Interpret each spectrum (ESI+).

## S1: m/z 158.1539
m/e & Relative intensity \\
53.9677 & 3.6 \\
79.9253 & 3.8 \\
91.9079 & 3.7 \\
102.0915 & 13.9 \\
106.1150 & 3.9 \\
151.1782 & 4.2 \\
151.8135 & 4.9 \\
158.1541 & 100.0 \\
Ion C9H20NO+, likely [M+H]+ of C9H19NO; structure open. Observed at 1653 s.

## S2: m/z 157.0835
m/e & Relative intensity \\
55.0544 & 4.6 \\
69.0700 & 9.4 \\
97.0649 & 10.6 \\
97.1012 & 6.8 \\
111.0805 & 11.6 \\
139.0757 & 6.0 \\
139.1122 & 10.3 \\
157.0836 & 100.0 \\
Ion formula probably C6H14NaO3+. This scan alone may not settle the call. Observed at 1668 s.

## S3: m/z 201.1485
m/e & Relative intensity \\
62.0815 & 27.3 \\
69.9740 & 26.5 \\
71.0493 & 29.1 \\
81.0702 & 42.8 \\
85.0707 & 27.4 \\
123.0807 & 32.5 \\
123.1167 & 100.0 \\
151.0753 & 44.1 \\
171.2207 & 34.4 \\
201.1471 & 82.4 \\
Ion C11H21O3+, likely [M+H]+ of C11H20O3; structure open. Observed at 1656 s.

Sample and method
Source given for the study: environmental samples
Sample: material: algae extract 5% in marine DOM; method: laboratory 24; extract: PPL solid-phase extraction
Dataset: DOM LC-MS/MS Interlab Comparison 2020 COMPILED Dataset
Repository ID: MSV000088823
